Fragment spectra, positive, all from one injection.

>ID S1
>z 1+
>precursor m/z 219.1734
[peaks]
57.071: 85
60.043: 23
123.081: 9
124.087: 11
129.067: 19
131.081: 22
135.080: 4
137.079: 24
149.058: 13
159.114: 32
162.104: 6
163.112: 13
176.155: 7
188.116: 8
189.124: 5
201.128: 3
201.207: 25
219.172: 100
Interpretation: Tentative composition C15H23O+. Retention 3572 s.

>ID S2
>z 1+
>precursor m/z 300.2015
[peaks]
45.034: 86 (C2H5O+)
57.035: 5 (C3H5O+)
57.068: 4
70.067: 5
72.045: 3
83.085: 2
84.045: 4
89.060: 100 (C4H9O2+ (*CCOCCO))
90.054: 2
133.086: 21 (C6H13O3+ (*CCOCCOCCO))
220.162: 2
238.181: 9
239.149: 5 (C10H23O6+ (*OCCOCCOCCOCCOCCO))
283.177: 5 (C12H27O7+ loss of NH3)
Interpretation: [M+NH4]+ of C12H26O7, probably Hexaethylene glycol, OCCOCCOCCOCCOCCOCCO. Retention 3574 s.
Ranked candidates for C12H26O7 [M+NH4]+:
- Hexaethylene glycol, OCCOCCOCCOCCOCCOCCO: 0.89
- not listed: 0.11

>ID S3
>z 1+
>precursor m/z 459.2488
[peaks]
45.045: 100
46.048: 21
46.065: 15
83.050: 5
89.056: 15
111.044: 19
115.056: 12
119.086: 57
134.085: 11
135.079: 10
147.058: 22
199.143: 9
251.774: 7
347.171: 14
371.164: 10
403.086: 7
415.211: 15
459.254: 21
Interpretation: Fragments with one fitting formula: 119.086 C9H11+, 46.065 C2H8N+. Retention 3587 s.

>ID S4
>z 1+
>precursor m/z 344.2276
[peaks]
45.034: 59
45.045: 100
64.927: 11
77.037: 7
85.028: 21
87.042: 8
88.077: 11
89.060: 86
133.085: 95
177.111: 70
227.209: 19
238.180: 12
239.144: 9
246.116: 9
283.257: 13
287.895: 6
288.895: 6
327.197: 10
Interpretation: Fragments with one fitting formula: 89.060 C4H9O2+, 85.028 C4H5O2+, 45.034 C2H5O+. Often a marker: 89.060 (polyethylene glycol unit); isomers are possible. Retention 3589 s.

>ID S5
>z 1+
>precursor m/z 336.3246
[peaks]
43.019: 57 (C2H3O+)
55.054: 39 (C4H7+)
67.054: 63 (C5H7+)
69.034: 38 (C4H5O+)
69.072: 47
83.087: 45 (C6H11+)
93.069: 49 (C7H9+)
95.084: 100 (C7H11+)
97.099: 42
107.086: 44 (C8H11+)
109.104: 45
125.062: 32
128.105: 41
137.094: 30
181.158: 45 (C12H21O+)
190.165: 35
301.288: 31 (C22H37+ loss of H2O + NH3)
318.166: 40
Interpretation: Tentative composition C22H42NO+. This spectrum alone may not be enough to confirm it. Retention 3593 s.

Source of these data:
Species: Homo sapiens
Mass spectrometer: 6545 Q-TOF LC/MS
Dataset: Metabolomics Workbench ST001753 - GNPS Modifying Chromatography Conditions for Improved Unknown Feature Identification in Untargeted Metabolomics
Tags: GNPS
MassIVE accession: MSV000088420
